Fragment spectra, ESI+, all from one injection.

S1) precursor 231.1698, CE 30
72.045 17 C3H6NO+ loss of C8H17NO2
72.081 100 C4H10N+ loss of C7H13NO3
86.097 11 C5H12N+ loss of C6H11NO3
109.065 4
132.102 4 C6H14NO2+ loss of C5H9NO
157.123 9 C9H17O2+ loss of C2H6N2O
160.060 4
161.096 4
174.127 23
184.097 4
189.091 11
214.144 10 C11H20NO3+ loss of NH3
Best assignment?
Ion C11H23N2O3+, likely [M+H]+ of C11H22N2O3; structure open. Confidence 0.85. Eluted at 412 s.
Possible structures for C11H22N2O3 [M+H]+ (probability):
  0.12 Valylleucine, CC(C)CC(NC(=O)C(N)C(C)C)C(=O)O
  0.04 ValylIsoleucine, CCC(C)C(NC(=O)C(N)C(C)C)C(=O)O
  0.84 not listed

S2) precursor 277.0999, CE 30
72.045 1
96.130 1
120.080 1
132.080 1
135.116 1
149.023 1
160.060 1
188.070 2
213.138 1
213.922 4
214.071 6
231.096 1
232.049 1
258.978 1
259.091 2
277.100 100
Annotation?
Neutral losses: H2O to 259.091, CH2O2 to 231.096. Fragments with one fitting formula: 72.045 C3H6NO+. Formula: undetermined. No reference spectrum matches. Eluted at 420 s.

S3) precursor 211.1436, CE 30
69.071 3 C5H9+ loss of C6H10N2O2
70.066 23 C4H8N+ loss of C7H11NO2
71.050 4 C4H7O+ loss of C7H12N2O
72.082 5 C4H10N+ loss of C7H9NO2
81.071 3 C6H9+ loss of C5H10N2O2
86.097 46 C5H12N+ loss of C6H7NO2
93.070 4 C7H9+ loss of C4H10N2O2
95.086 10 C7H11+ loss of C4H8N2O2
96.045 3 C5H6NO+ loss of C6H13NO
98.061 11 C5H8NO+ loss of C6H11NO
123.081 4 C8H11O+ loss of C3H8N2O
128.951 19
134.058 3
146.961 33
147.945 3
149.060 4
165.103 4 C9H13N2O+ loss of C2H6O
166.086 5 C9H12NO2+ loss of C2H7N
166.123 4 C10H16NO+ loss of CH3NO
169.098 12 C8H13N2O2+ loss of C3H6
169.977 4
170.081 4
183.150 5 C10H19N2O+ loss of CO
193.097 4
194.082 4
195.077 3
205.927 3
211.144 100 precursor
What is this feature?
Best ion formula, uncertain: C11H19N2O2+. Class: Carboxylic acids and derivatives. Confidence 0.87. Eluted at 426 s.

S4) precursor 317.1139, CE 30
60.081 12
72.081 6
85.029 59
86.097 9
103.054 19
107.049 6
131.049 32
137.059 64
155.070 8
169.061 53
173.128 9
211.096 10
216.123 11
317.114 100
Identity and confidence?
Fragments with one fitting formula: 169.061 C7H9N2O3+, 107.049 C7H7O+, 103.054 C8H7+, 86.097 C5H12N+, 85.029 C4H5O2+, 72.081 C4H10N+, 60.081 C3H10N+. Formula: undetermined. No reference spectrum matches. Eluted at 426 s.

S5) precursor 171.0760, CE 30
55.055 4
72.045 47 C3H6NO+ loss of C4H5NO2
83.086 11 C6H11+ loss of CN2O3
84.045 59 C4H6NO+ loss of C3H5NO2
89.071 99 C3H9N2O+ loss of C4H2O2
89.940 5
97.008 8
107.951 6
120.023 6
125.961 20
126.091 4
128.951 9
129.066 3
130.008 6
130.050 100 C5H8NO3+ loss of C2H3N
130.966 19
146.961 16
148.018 22
148.977 94
154.086 28
162.992 3
171.075 3 precursor
What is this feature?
[M+H-H2O]+ of C7H12N2O4; best candidate, uncertain: Aceglutamide, CC(=O)NC(CCC(N)=O)C(=O)O. Confidence 0.55. The spectrum may be mixed. Eluted at 427 s.
Possible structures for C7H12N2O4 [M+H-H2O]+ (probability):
  0.55 Aceglutamide, CC(=O)NC(CCC(N)=O)C(=O)O
  0.45 not listed

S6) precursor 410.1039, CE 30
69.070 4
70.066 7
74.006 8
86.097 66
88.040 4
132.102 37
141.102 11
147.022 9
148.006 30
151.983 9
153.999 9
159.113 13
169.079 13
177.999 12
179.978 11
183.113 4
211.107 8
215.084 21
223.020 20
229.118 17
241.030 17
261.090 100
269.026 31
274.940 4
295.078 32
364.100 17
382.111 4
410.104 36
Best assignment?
Neutral losses: CH2O2 to 364.100. Fragments with one fitting formula: 86.097 C5H12N+, 70.066 C4H8N+. Formula: undetermined. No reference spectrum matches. Eluted at 428 s.

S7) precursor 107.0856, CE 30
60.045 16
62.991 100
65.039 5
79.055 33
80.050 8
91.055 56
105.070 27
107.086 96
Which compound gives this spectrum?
Ion formula C8H11+; adduct and structure open. Eluted at 431 s.

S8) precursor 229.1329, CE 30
86.097 7 C5H12N+ loss of C9H5NO
105.070 100 C8H9+ loss of C6H8N2O
106.074 4
116.070 4
181.950 4
183.114 4
229.134 34 precursor
What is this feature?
Best ion formula, uncertain: C14H17N2O+. Confidence 0.53. Eluted at 438 s.

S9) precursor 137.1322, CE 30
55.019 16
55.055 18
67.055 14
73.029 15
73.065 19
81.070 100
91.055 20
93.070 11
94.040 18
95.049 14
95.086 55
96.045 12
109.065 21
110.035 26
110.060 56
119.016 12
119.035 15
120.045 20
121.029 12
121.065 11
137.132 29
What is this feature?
Ion formula C10H17+; adduct and structure open. The spectrum may be mixed. Eluted at 439 s.

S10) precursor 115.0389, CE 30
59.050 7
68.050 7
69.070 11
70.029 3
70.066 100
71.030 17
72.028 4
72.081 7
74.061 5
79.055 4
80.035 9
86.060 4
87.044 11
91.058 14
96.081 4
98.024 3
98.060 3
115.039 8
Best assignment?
Fragments with one fitting formula: 87.044 C4H7O2+, 59.050 C3H7O+. Formula: undetermined. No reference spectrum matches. The spectrum may be mixed. Eluted at 439 s.

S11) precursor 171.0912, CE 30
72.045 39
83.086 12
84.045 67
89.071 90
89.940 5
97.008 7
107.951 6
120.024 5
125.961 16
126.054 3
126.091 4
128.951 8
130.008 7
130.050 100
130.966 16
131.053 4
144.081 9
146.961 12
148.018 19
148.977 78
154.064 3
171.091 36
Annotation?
Best ion formula, uncertain: C11H11N2+. This spectrum alone may not be enough to confirm it. Much of the strong signal is not assigned to this ion. The spectrum may be mixed. Eluted at 446 s.

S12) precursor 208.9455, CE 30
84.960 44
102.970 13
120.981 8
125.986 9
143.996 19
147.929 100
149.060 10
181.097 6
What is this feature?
Reads as inorganic or metal-containing ion. Confidence 0.80. Eluted at 449 s.

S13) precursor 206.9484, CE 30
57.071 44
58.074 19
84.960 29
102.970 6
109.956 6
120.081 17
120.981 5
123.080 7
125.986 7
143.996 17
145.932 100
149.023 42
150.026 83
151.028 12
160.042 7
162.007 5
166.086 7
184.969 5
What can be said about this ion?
Formula: undetermined. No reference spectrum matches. Eluted at 450 s.

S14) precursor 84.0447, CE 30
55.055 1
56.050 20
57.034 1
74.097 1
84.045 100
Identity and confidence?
Neutral losses: CO to 56.050. Fragments with one fitting formula: 56.050 C3H6N+. Candidate ion formulas, none certain: C4H6NO+, score 0.31. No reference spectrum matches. Eluted at 453 s.

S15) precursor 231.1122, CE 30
57.071 2 C4H9+ loss of C9H6N2O2
72.045 11 C3H6NO+ loss of C10H9NO
72.081 2 C4H10N+ loss of C9H5NO2
83.061 29 C4H7N2+ loss of C9H8O2
84.045 2 C4H6NO+ loss of C9H9NO
85.065 3
86.097 3
91.055 1 C7H7+ loss of C6H8N2O2
98.060 2 C5H8NO+ loss of C8H7NO
100.039 2 C4H6NO2+ loss of C9H9N
102.055 2 C4H8NO2+ loss of C9H7N
103.054 5 C8H7+ loss of C5H8N2O2
107.049 6 C7H7O+ loss of C6H8N2O
130.050 10
131.049 12 C9H7O+ loss of C4H8N2O
148.060 11
149.059 1 C9H9O2+ loss of C4H6N2
152.071 1 C8H10NO2+ loss of C5H5N
157.101 2 C12H13+ loss of CH2N2O2
157.123 2
160.060 5
161.096 3 C11H13O+ loss of C2H2N2O
174.127 12
175.074 1
185.037 2
189.091 2 C12H13O2+ loss of CH2N2
203.107 1
231.114 100 precursor
Which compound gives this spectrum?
Best ion formula, uncertain: C13H15N2O2+. Confidence 0.80. Eluted at 454 s.

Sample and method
Species: Mus musculus
Mass spectrometer: Thermo Q Exactive Orbitrap
Time: day 21 after surgery
Method: positive mode
Strain: C57BL/6
Material: kidney
Treatment: unilateral ischemia-reperfusion (UIR)
This injection: surgery: UIR
Project: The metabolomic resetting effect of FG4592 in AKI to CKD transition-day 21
